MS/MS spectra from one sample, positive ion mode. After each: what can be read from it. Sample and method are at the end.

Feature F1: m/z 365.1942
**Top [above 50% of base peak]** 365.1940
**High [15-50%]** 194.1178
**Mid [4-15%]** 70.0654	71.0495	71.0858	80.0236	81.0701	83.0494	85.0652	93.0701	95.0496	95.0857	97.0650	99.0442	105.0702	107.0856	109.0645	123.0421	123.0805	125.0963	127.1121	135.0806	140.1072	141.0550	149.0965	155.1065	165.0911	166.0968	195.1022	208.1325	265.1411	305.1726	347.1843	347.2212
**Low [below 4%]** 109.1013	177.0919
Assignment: Precursor loses H2O to 347.1843, C2H4O2 to 305.1726. Low-mass fragments fit 149.0965 C10H13O+, 141.0550 C7H9O3+, 140.1072 C8H14NO+, 135.0806 C9H11O+, 127.1121 C8H15O+, 125.0963 C8H13O+, 123.0805 C8H11O+, 109.1013 C8H13+, 107.0856 C8H11+, 105.0702 C8H9+, 99.0442 C5H7O2+, 97.0650 C6H9O+, 95.0857 C7H11+, 95.0496 C6H7O+, 93.0701 C7H9+, 85.0652 C5H9O+, 83.0494 C5H7O+, 81.0701 C6H9+, 71.0858 C5H11+, 71.0495 C4H7O+, 70.0654 C4H8N+. Observed at 4.4 min.

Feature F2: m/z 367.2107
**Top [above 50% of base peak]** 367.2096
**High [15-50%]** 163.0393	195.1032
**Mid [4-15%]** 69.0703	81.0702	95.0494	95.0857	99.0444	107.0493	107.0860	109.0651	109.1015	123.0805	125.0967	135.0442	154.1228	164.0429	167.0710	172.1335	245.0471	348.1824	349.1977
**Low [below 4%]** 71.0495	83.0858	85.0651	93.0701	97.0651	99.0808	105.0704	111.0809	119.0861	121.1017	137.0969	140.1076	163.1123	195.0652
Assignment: Low-mass fragments fit 172.1335 C9H18NO2+, 167.0710 C9H11O3+, 163.1123 C11H15O+, 154.1228 C9H16NO+, 140.1076 C8H14NO+, 137.0969 C9H13O+, 125.0967 C8H13O+, 123.0805 C8H11O+, 121.1017 C9H13+, 119.0861 C9H11+, 111.0809 C7H11O+, 109.1015 C8H13+, 109.0651 C7H9O+, 107.0860 C8H11+, 107.0493 C7H7O+, 105.0704 C8H9+, 99.0808 C6H11O+, 99.0444 C5H7O2+, 97.0651 C6H9O+, 95.0857 C7H11+, 95.0494 C6H7O+, 93.0701 C7H9+, 85.0651 C5H9O+, 83.0858 C6H11+, 81.0702 C6H9+, 71.0495 C4H7O+, 69.0703 C5H9+. Observed at 4.4 min.

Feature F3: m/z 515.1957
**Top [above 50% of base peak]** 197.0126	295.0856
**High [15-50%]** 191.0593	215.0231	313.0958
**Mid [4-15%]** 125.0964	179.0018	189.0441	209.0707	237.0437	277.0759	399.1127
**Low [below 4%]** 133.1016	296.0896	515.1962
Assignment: Formula candidates: C25H31N4O6S+ (score 0.10, explains 98%). Observed at 4.3 min.

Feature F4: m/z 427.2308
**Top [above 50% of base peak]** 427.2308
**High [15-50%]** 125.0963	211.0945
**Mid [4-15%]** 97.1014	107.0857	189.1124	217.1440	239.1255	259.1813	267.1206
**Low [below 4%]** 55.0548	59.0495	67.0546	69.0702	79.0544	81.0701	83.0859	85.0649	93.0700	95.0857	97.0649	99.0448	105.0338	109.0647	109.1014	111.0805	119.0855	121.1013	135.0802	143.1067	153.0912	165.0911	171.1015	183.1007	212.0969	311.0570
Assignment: Ion formula probably C20H36NaO8+. Observed at 4.4 min.
Annotated peaks: 427.2308 = C20H36NaO8+ (precursor) | 267.1206 = C12H20NaO5+ loss of C8H16O3 | 239.1255 = C11H20NaO4+ loss of C9H16O4 | 217.1440 = C11H21O4+ | 211.0945 = C9H16NaO4+ | 189.1124 = C9H17O4+ | 171.1015 = C9H15O3+ | 165.0911 = C10H13O2+ | 153.0912 = C9H13O2+ | 143.1067 = C8H15O2+ | 135.0802 = C9H11O+ | 125.0963 = C8H13O+ | 121.1013 = C9H13+ | 119.0855 = C9H11+ | 111.0805 = C7H11O+ | 109.1014 = C8H13+ | 109.0647 = C7H9O+ | 107.0857 = C8H11+ | 105.0338 = C7H5O+ | 99.0448 = C5H7O2+ | 97.1014 = C7H13+ | 97.0649 = C6H9O+ | 95.0857 = C7H11+ | 93.0700 = C7H9+ | 85.0649 = C5H9O+ | 83.0859 = C6H11+ | 81.0701 = C6H9+ | 79.0544 = C6H7+ | 69.0702 = C5H9+ | 67.0546 = C5H7+ | 59.0495 = C3H7O+ | 55.0548 = C4H7+

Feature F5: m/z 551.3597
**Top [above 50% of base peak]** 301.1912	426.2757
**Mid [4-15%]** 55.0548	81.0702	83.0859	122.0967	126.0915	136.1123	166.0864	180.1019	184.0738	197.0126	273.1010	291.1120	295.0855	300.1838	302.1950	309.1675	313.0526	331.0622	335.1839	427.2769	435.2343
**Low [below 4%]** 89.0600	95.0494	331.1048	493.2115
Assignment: Ion formula probably C32H47N4O4+. Observed at 4.3 min.
Annotated peaks: 426.2757 = C25H36N3O3+ loss of C7H11NO | 301.1912 = C18H25N2O2+ | 295.0855 = C17H13NO4+• | 291.1120 = C18H15N2O2+ | 273.1010 = C15H15NO4+• | 180.1019 = C10H14NO2+ | 166.0864 = C9H12NO2+ | 136.1123 = C9H14N+ | 126.0915 = C7H12NO+ | 122.0967 = C8H12N+ | 83.0859 = C6H11+ | 81.0702 = C6H9+ | 55.0548 = C4H7+

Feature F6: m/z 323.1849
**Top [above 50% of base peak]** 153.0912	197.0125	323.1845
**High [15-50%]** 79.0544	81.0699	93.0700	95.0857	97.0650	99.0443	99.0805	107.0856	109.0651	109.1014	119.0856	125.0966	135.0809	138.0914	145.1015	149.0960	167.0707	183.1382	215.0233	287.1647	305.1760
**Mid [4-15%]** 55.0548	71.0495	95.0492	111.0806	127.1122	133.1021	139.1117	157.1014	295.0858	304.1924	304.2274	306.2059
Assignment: Ion formula probably C18H27O5+. This scan alone may not settle the call. Observed at 4.4 min.
Annotated peaks: 323.1845 = C18H27O5+ (precursor) | 305.1760 = C18H25O4+ loss of H2O | 287.1647 = C18H23O3+ loss of 2 H2O | 183.1382 = C11H19O2+ loss of C7H8O3 | 167.0707 = C9H11O3+ loss of C9H16O2 | 157.1014 = C12H13+ loss of C6H14O5 | 153.0912 = C9H13O2+ loss of C9H14O3 | 149.0960 = C10H13O+ loss of C8H14O4 | 145.1015 = C11H13+ loss of C7H14O5 | 139.1117 = C9H15O+ loss of C9H12O4 | 135.0809 = C9H11O+ loss of C9H16O4 | 133.1021 = C10H13+ loss of C8H14O5 | 127.1122 = C8H15O+ loss of C10H12O4 | 125.0966 = C8H13O+ loss of C10H14O4 | 119.0856 = C9H11+ | 111.0806 = C7H11O+ | 109.1014 = C8H13+ | 109.0651 = C7H9O+ | 107.0856 = C8H11+ | 99.0805 = C6H11O+ | 99.0443 = C5H7O2+ | 97.0650 = C6H9O+ | 95.0857 = C7H11+ | 95.0492 = C6H7O+ | 93.0700 = C7H9+ | 81.0699 = C6H9+ | 79.0544 = C6H7+ | 71.0495 = C4H7O+ | 55.0548 = C4H7+

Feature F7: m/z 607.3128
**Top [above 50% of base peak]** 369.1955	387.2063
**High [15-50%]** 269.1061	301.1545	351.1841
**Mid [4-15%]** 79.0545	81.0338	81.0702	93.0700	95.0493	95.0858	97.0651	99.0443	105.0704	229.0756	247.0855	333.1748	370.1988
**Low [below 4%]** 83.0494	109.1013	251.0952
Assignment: Ion formula probably C33H43N4O7+. This scan alone may not settle the call. Observed at 4.4 min.
Annotated peaks: 387.2063 = C25H27N2O2+ | 369.1955 = C25H25N2O+ | 351.1841 = C22H25NO3+• | 301.1545 = C17H21N2O3+ | 269.1061 = C16H15NO3+• | 229.0756 = C16H9N2+ | 105.0704 = C8H9+ | 99.0443 = C5H7O2+ | 97.0651 = C6H9O+ | 95.0858 = C7H11+ | 95.0493 = C6H7O+ | 93.0700 = C7H9+ | 81.0702 = C6H9+ | 81.0338 = C5H5O+ | 79.0545 = C6H7+

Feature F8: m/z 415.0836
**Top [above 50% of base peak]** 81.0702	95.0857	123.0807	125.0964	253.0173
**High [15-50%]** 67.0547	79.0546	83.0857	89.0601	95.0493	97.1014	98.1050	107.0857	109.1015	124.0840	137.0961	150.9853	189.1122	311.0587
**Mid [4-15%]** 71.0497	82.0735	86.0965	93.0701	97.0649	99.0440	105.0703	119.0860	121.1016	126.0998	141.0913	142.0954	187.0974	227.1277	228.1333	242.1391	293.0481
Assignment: Low-mass fragments fit 141.0913 C8H13O2+, 125.0964 C8H13O+, 123.0807 C8H11O+, 121.1016 C9H13+, 119.0860 C9H11+, 109.1015 C8H13+, 107.0857 C8H11+, 105.0703 C8H9+, 97.1014 C7H13+, 97.0649 C6H9O+, 95.0857 C7H11+, 95.0493 C6H7O+, 93.0701 C7H9+, 89.0601 C4H9O2+, 86.0965 C5H12N+, 83.0857 C6H11+, 81.0702 C6H9+, 79.0546 C6H7+, 71.0497 C4H7O+, 67.0547 C5H7+. Observed at 4.4 min.

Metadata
Sample origin: Homo sapiens
MS platform: Q Exactive
Extract: 100% water
Material: feces
Method: C18 RP-UHPLC Q Exactive positive
Swab type: S3
Project: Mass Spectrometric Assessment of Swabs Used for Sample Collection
Tags: Swab, metabolomics, GNPS, feces
Accession: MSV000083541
